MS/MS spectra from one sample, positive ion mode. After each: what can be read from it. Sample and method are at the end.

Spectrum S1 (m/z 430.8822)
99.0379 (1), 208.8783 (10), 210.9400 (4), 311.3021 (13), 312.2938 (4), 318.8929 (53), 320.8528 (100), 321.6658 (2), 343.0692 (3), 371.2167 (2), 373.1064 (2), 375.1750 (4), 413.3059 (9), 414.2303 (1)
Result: Likely inorganic or metal-containing ion. Observed at 20.6 min.

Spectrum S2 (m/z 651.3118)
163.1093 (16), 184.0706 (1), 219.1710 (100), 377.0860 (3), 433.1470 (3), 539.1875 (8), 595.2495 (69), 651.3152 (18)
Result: Mass differences fit C4H8 to 595.2495. Candidate ion formulas, none certain: C35H48NaO10+, score 0.21. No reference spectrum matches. Observed at 20.6 min.

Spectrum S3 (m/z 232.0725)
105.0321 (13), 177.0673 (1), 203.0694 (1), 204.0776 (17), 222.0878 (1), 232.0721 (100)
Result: Mass differences fit CO to 204.0776. Candidate ion formulas, none certain: C11H10N3O3+, score 0.10. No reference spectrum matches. Observed at 20.9 min.

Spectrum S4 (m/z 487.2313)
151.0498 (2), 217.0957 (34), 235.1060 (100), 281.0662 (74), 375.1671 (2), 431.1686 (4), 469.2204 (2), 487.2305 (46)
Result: Candidate ion formulas, none certain: C26H32N4NaO4+, score 0.10. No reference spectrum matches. Observed at 21.4 min.

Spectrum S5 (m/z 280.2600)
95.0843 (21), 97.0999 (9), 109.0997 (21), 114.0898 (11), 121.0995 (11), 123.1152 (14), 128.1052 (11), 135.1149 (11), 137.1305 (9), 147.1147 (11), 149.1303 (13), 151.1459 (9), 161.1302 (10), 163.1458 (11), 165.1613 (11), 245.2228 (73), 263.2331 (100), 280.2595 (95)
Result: Mass differences fit NH3 to 263.2331, H2O + NH3 to 245.2228. No confident formula. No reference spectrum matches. Observed at 21.7 min.

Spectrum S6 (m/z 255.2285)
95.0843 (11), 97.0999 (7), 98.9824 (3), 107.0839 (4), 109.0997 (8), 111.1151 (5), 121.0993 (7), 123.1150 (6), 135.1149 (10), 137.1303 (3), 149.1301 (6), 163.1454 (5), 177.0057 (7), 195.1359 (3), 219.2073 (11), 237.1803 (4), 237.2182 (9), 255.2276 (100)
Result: Mass differences fit H2O to 237.2182, 2 H2O to 219.2073. No confident formula. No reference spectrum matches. Observed at 21.7 min.

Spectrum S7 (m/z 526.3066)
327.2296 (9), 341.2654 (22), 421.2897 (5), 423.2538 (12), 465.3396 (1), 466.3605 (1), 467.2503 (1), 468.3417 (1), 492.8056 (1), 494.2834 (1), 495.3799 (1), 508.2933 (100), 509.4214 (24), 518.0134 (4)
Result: Candidate ion formulas, none certain: C33H40N3O3+, score 0.38. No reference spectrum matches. Observed at 21.9 min.

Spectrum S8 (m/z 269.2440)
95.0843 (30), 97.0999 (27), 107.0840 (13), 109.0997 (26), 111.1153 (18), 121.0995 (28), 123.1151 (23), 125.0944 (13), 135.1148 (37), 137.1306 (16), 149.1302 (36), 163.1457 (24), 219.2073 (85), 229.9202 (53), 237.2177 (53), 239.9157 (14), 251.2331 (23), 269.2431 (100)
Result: Mass differences fit H2O to 251.2331, CH4O to 237.2177. No confident formula. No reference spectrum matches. Observed at 21.9 min.

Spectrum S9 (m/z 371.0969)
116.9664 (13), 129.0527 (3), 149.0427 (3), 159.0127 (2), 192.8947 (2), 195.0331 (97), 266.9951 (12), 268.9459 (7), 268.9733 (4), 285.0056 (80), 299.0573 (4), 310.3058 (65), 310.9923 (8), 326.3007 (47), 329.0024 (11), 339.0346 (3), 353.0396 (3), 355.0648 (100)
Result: Likely siloxane background ion. Observed at 22.2 min.

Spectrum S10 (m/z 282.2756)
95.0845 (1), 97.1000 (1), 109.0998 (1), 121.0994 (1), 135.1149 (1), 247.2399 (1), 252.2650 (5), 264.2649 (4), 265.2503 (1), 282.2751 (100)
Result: Mass differences fit H2O to 264.2649, CH2O to 252.2650. No confident formula. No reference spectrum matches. Observed at 22.2 min.

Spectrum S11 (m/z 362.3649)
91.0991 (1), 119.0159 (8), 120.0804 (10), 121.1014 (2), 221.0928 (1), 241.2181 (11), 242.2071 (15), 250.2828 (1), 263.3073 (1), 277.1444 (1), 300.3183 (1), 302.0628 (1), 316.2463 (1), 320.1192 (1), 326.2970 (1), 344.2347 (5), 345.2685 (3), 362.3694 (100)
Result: By mass alone: 121.1014 C9H13+, 120.0804 C8H10N+. No confident formula. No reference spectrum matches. Observed at 22.3 min.

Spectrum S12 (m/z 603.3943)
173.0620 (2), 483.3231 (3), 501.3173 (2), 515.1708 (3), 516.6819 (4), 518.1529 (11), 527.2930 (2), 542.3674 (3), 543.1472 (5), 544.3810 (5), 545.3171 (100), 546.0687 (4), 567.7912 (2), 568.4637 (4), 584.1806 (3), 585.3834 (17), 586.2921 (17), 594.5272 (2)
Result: Mass differences fit H2O to 585.3834. Candidate ion formulas, none certain: C41H51N2O2+, score 0.25. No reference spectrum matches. Observed at 22.6 min.

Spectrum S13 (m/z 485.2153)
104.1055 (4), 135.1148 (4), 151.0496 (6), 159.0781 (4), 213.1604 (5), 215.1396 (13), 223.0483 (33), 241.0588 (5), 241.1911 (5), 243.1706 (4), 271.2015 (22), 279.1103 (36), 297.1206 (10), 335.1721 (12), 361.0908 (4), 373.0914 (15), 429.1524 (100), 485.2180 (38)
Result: Tentative composition C25H34NaO8+. This scan alone may not settle the call. Observed at 22.8 min.
Annotated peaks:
- 485.2180 = C25H34NaO8+ (precursor)
- 429.1524 = C21H26NaO8+ (C4H8 lost)
- 373.0914 = C17H18NaO8+ (C8H16 lost)
- 215.1396 = C13H20NaO+
- 159.0781 = C9H12NaO+

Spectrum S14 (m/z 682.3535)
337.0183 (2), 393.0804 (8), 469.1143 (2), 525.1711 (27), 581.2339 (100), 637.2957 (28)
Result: Mass differences fit C2H7N to 637.2957. Candidate ion formulas, none certain: C45H48NO5+, score 0.21. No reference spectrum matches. Observed at 23.3 min.

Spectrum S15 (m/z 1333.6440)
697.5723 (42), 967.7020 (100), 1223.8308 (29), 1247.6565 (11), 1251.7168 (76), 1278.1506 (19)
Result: Tentative composition C64H101O29+. Observed at 23.4 min.

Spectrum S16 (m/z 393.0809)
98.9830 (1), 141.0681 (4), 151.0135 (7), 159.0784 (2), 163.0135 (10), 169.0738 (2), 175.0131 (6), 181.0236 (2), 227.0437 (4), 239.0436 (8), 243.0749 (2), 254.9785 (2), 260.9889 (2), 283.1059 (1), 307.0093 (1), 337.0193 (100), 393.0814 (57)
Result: Mass differences fit C4H8 to 337.0193. Candidate ion formulas, none certain: C12H18N4O9P+, score 0.29. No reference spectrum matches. Observed at 23.5 min.

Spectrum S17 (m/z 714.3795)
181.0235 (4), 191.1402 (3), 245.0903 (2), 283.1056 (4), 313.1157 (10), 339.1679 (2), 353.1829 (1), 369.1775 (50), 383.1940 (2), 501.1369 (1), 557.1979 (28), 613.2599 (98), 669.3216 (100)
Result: Mass differences fit C2H7N to 669.3216. Candidate ion formulas, none certain: C30H62NNaO14P+, score 0.13. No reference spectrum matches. Observed at 24.1 min.

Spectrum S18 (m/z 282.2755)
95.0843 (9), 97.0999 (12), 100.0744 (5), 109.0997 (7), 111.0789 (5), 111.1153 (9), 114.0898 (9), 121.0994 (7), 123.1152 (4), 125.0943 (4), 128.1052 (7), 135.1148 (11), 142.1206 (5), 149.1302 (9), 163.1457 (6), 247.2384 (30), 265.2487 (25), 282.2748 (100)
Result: Mass differences fit NH3 to 265.2487, H2O + NH3 to 247.2384. No confident formula. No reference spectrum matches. Observed at 24.6 min.

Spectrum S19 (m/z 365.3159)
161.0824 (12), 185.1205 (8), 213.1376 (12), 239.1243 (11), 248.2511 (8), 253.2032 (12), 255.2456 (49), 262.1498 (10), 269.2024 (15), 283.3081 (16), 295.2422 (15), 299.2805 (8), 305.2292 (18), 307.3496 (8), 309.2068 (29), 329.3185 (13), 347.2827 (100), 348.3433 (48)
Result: Tentative composition C22H41N2O2+. Observed at 24.9 min.

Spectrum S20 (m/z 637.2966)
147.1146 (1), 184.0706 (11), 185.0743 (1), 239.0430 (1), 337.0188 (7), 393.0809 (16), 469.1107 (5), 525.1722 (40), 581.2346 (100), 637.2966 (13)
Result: Mass differences fit C4H8 to 581.2346. Candidate ion formulas, none certain: C34H46NaO10+, score 0.14. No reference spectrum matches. Observed at 25.3 min.

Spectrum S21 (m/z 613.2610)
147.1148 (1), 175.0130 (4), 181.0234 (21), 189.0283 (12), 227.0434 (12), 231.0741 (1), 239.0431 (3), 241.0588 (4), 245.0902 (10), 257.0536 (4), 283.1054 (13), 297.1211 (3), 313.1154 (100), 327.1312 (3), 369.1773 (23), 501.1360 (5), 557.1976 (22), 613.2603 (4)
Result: Mass differences fit C4H8 to 557.1976. Candidate ion formulas, none certain: C24H47NaO14P+, score 0.09. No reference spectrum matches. Observed at 25.7 min.

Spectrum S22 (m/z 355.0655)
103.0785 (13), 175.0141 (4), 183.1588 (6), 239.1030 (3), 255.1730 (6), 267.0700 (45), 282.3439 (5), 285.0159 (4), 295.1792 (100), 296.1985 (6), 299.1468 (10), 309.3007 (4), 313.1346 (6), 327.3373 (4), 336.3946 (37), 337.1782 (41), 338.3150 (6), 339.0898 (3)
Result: Likely siloxane background ion. This scan alone may not settle the call. Observed at 25.8 min.

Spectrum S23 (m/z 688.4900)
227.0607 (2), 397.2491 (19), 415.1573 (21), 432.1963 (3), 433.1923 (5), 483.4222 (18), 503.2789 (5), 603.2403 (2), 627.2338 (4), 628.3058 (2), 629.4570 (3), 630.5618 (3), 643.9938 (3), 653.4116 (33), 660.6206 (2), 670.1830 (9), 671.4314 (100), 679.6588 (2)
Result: Ion formula C37H71NO8P+; adduct and structure open. This scan alone may not settle the call. Some main peaks are unassigned, so the spectrum may be mixed. Observed at 25.9 min.

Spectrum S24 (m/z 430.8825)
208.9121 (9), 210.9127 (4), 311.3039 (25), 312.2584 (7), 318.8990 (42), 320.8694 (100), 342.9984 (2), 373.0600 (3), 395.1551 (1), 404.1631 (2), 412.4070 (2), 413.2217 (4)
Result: Likely inorganic or metal-containing ion. Observed at 26.0 min.

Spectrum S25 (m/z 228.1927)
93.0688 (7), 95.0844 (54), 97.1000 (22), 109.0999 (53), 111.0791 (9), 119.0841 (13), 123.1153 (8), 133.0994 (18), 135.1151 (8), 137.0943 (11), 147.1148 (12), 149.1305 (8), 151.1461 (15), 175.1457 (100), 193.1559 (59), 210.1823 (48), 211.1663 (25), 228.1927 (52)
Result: Mass differences fit NH3 to 211.1663, H2O to 210.1823, H2O + NH3 to 193.1559. No confident formula. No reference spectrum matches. Observed at 26.7 min.

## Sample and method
Species: Homo sapiens
Acquired on: LTQ Orbitrap Velos
Treatment: mock infection
Strain: Calu-3
Time: 12 h
Extract: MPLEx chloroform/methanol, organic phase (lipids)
Material: cultured lung cells, lipid extract
Method: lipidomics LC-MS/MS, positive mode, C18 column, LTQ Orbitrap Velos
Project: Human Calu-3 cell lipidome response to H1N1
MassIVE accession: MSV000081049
